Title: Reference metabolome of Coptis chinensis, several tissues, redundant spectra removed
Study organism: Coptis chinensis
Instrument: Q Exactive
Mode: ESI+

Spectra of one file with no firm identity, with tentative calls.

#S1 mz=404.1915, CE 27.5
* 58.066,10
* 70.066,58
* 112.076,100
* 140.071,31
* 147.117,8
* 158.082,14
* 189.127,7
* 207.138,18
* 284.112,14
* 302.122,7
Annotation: By mass alone: 158.082 C7H12NO3+, 147.117 C11H15+, 140.071 C7H10NO2+, 112.076 C6H10NO+.

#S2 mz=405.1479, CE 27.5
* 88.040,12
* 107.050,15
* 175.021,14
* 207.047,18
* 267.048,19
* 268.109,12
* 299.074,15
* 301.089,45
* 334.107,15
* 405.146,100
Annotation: Tentative formulas, best first: C20H25N2O5S+ (score 0.63, explains 80%). The first would be C20H24N2O5S as [M+H]+. Assuming C20H25N2O5S+: assigned ions: 301.089 C17H17O3S+, 299.074 C17H15O3S+, 207.047 C11H11O2S+, 175.021 C10H7OS+, 107.050 C7H7O+, 88.040 C3H6NO2+.

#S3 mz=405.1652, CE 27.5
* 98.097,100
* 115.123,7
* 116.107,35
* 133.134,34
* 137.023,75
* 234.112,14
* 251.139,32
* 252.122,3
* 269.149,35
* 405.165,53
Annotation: Tentatively Myxochelin A, O=C(NCCCCC(CO)NC(=O)c1cccc(O)c1O)c1cccc(O)c1O (C20H24N2O7, [M+H]+). Likely class: Benzene and substituted derivatives.
Chance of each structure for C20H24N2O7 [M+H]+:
- Myxochelin A, O=C(NCCCCC(CO)NC(=O)c1cccc(O)c1O)c1cccc(O)c1O 0.50
- O=C(NC(CCCCCO)NC(=O)c1cccc(O)c1O)c1cccc(O)c1O 0.04
- none of these 0.46
Peak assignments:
- 405.165: C20H25N2O7+ (precursor)
- 269.149: C13H21N2O4+ (C7H4O3 lost)
- 251.139: C13H19N2O3+ (C7H6O4 lost)
- 234.112: C13H16NO3+ (C7H9NO4 lost)
- 137.023: C7H5O3+
- 133.134: C6H17N2O+
- 116.107: C6H14NO+
- 115.123: C6H15N2+
- 98.097: C6H12N+

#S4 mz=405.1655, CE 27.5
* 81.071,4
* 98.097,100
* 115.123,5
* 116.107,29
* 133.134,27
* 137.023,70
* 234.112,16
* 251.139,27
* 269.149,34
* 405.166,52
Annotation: Tentatively Myxochelin A, O=C(NCCCCC(CO)NC(=O)c1cccc(O)c1O)c1cccc(O)c1O (C20H24N2O7, [M+H]+). Likely class: Benzene and substituted derivatives.
Chance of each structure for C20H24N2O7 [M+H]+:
- Myxochelin A, O=C(NCCCCC(CO)NC(=O)c1cccc(O)c1O)c1cccc(O)c1O 0.50
- O=C(NC(CCCCCO)NC(=O)c1cccc(O)c1O)c1cccc(O)c1O 0.04
- none of these 0.46
Peak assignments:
- 405.166: C20H25N2O7+ (precursor)
- 269.149: C13H21N2O4+ (C7H4O3 lost)
- 251.139: C13H19N2O3+ (C7H6O4 lost)
- 234.112: C13H16NO3+ (C7H9NO4 lost)
- 137.023: C7H5O3+
- 133.134: C6H17N2O+
- 116.107: C6H14NO+
- 115.123: C6H15N2+
- 98.097: C6H12N+

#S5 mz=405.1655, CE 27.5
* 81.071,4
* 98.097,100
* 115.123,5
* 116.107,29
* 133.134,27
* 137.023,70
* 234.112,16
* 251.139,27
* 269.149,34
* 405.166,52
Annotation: Tentatively Myxochelin A, O=C(NCCCCC(CO)NC(=O)c1cccc(O)c1O)c1cccc(O)c1O (C20H24N2O7, [M+H]+).
Chance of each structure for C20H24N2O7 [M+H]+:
- Myxochelin A, O=C(NCCCCC(CO)NC(=O)c1cccc(O)c1O)c1cccc(O)c1O 0.50
- O=C(NC(CCCCCO)NC(=O)c1cccc(O)c1O)c1cccc(O)c1O 0.04
- none of these 0.46
Peak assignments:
- 405.166: C20H25N2O7+ (precursor)
- 269.149: C13H21N2O4+ (C7H4O3 lost)
- 251.139: C13H19N2O3+ (C7H6O4 lost)
- 234.112: C13H16NO3+ (C7H9NO4 lost)
- 137.023: C7H5O3+
- 133.134: C6H17N2O+
- 116.107: C6H14NO+
- 115.123: C6H15N2+
- 98.097: C6H12N+

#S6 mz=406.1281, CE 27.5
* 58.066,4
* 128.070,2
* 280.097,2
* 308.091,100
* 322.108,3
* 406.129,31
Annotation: Tentative formulas, best first: C23H20NO6+ (score 0.84, explains 100%); C15H24N3O8S+ (score 0.09, explains 100%).

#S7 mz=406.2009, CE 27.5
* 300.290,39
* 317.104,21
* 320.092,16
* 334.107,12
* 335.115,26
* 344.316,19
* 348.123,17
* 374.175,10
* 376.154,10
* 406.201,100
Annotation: Ion formula C25H28NO4+; adduct and structure open.
Peak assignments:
- 406.201: C25H28NO4+ (precursor)
- 376.154: C23H22NO4+ (C2H6 lost)
- 374.175: C24H24NO3+ (CH4O lost)
- 348.123: C21H18NO4+ (C4H10 lost)
- 335.115: C20H17NO4+•
- 334.107: C20H16NO4+ (C5H12 lost)
- 320.092: C19H14NO4+ (C6H14 lost)
- 317.104: C20H15NO3+•

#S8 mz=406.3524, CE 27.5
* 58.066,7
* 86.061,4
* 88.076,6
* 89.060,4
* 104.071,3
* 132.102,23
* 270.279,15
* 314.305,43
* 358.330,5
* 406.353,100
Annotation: C22H48NO5+; most likely C22H48NO5 as [M]+. No structure assigned.
Chance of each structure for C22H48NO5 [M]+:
- CCCCCCCCCCCCCC[N+](CCO)(CC(O)CO)CC(O)CO (in silico) 0.16
- none of these 0.84
Peak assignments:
- 406.353: C22H48NO5+ (precursor)
- 314.305: C19H40NO2+ (C3H8O3 lost)
- 270.279: C17H36NO+ (C5H12O4 lost)
- 132.102: C6H14NO2+
- 104.071: C4H10NO2+
- 88.076: C4H10NO+
- 86.061: C4H8NO+
- 58.066: C3H8N+

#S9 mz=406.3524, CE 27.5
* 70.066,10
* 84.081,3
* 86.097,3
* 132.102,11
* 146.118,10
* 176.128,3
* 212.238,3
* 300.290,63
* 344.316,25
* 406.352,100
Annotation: [M+H]+ of C22H47NO5; a weak lead is CCCCCCCCCCCCN(CCOCCO)CCOCCOCCO or something close to it.
Chance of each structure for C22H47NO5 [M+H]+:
- CCCCCCCCCCCCN(CCOCCO)CCOCCOCCO 0.65
- none of these 0.35
Peak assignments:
- 406.352: C22H48NO5+ (precursor)
- 344.316: C20H42NO3+ (C2H6O2 lost)
- 300.290: C18H38NO2+ (C4H10O3 lost)
- 212.238: C14H30N+ (C8H18O5 lost)
- 176.128: C8H18NO3+
- 146.118: C7H16NO2+
- 132.102: C6H14NO2+
- 86.097: C5H12N+
- 84.081: C5H10N+
- 70.066: C4H8N+

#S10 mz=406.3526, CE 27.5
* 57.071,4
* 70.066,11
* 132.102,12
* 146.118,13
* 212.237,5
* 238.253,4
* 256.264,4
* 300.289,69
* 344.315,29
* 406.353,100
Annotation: [M+H]+ of C22H47NO5; a weak lead is CCCCCCCCCCCCN(CCOCCO)CCOCCOCCO or something close to it.
Chance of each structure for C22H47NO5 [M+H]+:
- CCCCCCCCCCCCN(CCOCCO)CCOCCOCCO 0.65
- none of these 0.35
Peak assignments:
- 406.353: C22H48NO5+ (precursor)
- 344.315: C20H42NO3+ (C2H6O2 lost)
- 300.289: C18H38NO2+ (C4H10O3 lost)
- 256.264: C16H34NO+ (C6H14O4 lost)
- 212.237: C14H30N+ (C8H18O5 lost)
- 146.118: C7H16NO2+
- 132.102: C6H14NO2+
- 70.066: C4H8N+
- 57.071: C4H9+

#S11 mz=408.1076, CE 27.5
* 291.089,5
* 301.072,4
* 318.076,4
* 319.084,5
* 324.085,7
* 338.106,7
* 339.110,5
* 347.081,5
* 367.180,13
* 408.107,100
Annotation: Ion formula probably C22H18NO7+.
Chance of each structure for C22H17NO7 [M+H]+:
- COc1cc(OCC(=O)O)ccc1-c1c2c(cc3ccc4c(c13)OCO4)C(=O)NC2 0.15
- COc1cc(-c2c3c(cc4ccc5c(c24)OCO5)C(=O)NC3=O)cc(OC)c1OC 0.06
- COc1cc2c3c(OC)cc4c(c3c(=O)n(C)c2c2cc3c(cc12)OCO3)OCO4 0.05
- none of these 0.74
Peak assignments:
- 408.107: C22H18NO7+ (precursor)
- 339.110: C19H17NO5+•
- 319.084: C19H13NO4+•
- 318.076: C19H12NO4+ (C3H6O3 lost)
- 301.072: C19H11NO3+•
- 291.089: C18H13NO3+•

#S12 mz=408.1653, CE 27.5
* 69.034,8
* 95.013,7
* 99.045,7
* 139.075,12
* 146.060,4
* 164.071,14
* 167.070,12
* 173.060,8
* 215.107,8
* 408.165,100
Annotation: Ion formula probably C20H26NO8+.
Peak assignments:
- 408.165: C20H26NO8+ (precursor)
- 215.107: C14H15O2+ (C6H11NO6 lost)
- 173.060: C11H9O2+
- 167.070: C9H11O3+
- 164.071: C9H10NO2+
- 146.060: C9H8NO+
- 139.075: C8H11O2+
- 99.045: C5H7O2+
- 95.013: C5H3O2+
- 69.034: C4H5O+

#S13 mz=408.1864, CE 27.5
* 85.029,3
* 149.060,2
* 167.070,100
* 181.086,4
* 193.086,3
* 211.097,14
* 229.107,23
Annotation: [M+NH4]+ of C17H26O10; a weak lead is COc1cc(CC(O)CO)cc(OC)c1OC1OC(CO)C(O)C(O)C1O or something close to it.
Chance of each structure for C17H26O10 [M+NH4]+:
- COc1cc(CC(O)CO)cc(OC)c1OC1OC(CO)C(O)C(O)C1O 0.53
- Todatriol glucoside, COc1cc(CC(O)COC2OC(CO)C(O)C(O)C2O)cc(O)c1OC 0.10
- COc1cc(CC(O)COC2OC(CO)C(O)C(O)C2O)cc(OC)c1O 0.06
- none of these 0.31
Peak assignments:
- 229.107: C11H17O5+ (C6H13NO5 lost)
- 211.097: C11H15O4+ (C6H15NO6 lost)
- 167.070: C9H11O3+

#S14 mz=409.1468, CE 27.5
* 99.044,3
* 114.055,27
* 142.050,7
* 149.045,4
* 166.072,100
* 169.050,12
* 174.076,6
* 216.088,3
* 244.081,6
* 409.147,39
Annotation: By mass alone: 166.072 C6H8N5O+, 142.050 C6H8NO3+, 114.055 C5H8NO2+. Tentative formulas, best first: C16H21N6O7+ (score 0.44, explains 100%).

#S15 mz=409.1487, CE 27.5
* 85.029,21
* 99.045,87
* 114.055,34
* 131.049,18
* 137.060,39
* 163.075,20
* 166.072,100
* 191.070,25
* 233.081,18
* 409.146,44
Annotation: By mass alone: 166.072 C6H8N5O+, 114.055 C5H8NO2+, 99.045 C5H7O2+, 85.029 C4H5O2+.
